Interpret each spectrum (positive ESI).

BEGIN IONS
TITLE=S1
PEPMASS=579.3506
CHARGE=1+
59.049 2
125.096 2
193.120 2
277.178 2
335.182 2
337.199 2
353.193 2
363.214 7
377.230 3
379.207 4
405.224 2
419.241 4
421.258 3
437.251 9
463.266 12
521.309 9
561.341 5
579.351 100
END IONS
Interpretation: Precursor loses H2O to 561.341. By mass alone: 125.096 C8H13O+, 59.049 C3H7O+. Formula: undetermined. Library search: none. Elutes at 5.1 min.

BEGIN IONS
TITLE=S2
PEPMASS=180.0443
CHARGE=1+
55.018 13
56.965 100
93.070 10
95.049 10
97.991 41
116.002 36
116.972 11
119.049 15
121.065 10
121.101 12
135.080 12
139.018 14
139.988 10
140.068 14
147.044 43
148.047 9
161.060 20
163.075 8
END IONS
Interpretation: By mass alone: 55.018 C3H3O+. Formula: undetermined. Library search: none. Elutes at 5.2 min.

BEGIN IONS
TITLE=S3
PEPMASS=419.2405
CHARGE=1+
81.070 2 C6H9+
93.070 3 C7H9+
95.085 2 C7H11+
99.044 2 C5H7O2+
107.086 2 C8H11+
123.042 4 C5H8NaO2+
125.096 3 C8H13O+
167.070 4 C9H11O3+
181.049 2 C9H9O4+
209.080 2 C11H13O4+
249.111 2
330.109 2
333.079 2
351.089 2
361.235 10 C20H34NaO4+
401.223 2
401.276 2
419.239 100 precursor
END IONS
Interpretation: Likely formula C22H36O6 ([M+Na]+, ion C22H36NaO6+). Elutes at 5.1 min.

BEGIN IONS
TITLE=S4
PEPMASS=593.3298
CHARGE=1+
107.085 5 C8H11+
123.042 4 C5H8NaO2+
125.096 6 C8H13O+
167.070 4 C9H11O3+
189.111 4 C9H17O4+
191.105 4 C10H16NaO2+
207.099 5 C10H16NaO3+
227.127 4 C12H19O4+
335.181 5
377.193 11 C19H30NaO6+
379.208 5 C19H32NaO6+
391.209 4 C20H32NaO6+
435.234 7 C22H36NaO7+
451.229 8 C22H36NaO8+
477.244 11 C24H38NaO8+
535.285 8
575.322 4
593.328 100 precursor
END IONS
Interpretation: Ion formula probably C30H50NaO10+. Elutes at 5.0 min.

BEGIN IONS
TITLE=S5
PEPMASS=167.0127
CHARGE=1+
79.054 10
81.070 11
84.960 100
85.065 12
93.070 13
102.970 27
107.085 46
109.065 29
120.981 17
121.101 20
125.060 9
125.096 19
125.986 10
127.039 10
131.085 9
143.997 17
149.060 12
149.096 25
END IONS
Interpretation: Reads as inorganic or metal-containing ion. A better scan would help confirm this. Elutes at 5.1 min.

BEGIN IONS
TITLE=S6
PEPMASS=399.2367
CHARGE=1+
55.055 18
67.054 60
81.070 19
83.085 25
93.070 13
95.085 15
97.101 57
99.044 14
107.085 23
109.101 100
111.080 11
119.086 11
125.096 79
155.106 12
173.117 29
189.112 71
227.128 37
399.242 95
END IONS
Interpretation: Tentative formulas, best first: C21H35O7+ (100% of fragment height). Assuming C21H35O7+: fragment formulas: 227.128 C12H19O4+, 189.112 C9H17O4+, 173.117 C9H17O3+, 155.106 C9H15O2+, 125.096 C8H13O+, 119.086 C9H11+, 111.080 C7H11O+, 109.101 C8H13+, 107.085 C8H11+, 99.044 C5H7O2+, 97.101 C7H13+, 95.085 C7H11+, 93.070 C7H9+, 83.085 C6H11+, 81.070 C6H9+, 67.054 C5H7+, 55.055 C4H7+. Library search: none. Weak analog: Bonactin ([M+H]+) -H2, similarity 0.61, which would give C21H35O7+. Elutes at 5.1 min.

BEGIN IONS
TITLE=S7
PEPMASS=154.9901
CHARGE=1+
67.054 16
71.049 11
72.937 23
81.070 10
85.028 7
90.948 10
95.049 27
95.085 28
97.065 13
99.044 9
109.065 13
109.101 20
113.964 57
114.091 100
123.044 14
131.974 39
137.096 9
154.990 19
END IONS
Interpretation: Likely iron adduct ion: FeC4H7N2O+. A better scan would help confirm this. Elutes at 5.1 min.

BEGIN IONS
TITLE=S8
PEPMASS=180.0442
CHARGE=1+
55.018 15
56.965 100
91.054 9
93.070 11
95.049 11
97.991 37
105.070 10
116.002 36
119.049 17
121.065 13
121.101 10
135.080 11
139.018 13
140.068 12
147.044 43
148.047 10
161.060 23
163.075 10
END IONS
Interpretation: By mass alone: 105.070 C8H9+, 55.018 C3H3O+. Formula: undetermined. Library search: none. Elutes at 5.0 min.

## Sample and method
Source given for the study: built environment
MS platform: Q Exactive
Preparation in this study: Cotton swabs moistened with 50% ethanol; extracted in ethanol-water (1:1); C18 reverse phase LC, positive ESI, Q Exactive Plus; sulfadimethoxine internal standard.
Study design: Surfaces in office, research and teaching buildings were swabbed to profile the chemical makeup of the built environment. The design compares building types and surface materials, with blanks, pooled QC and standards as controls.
Method: C18 positive ESI Q Exactive Plus
Extract: 50% ethanol
Project: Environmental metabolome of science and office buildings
Keywords: built environment
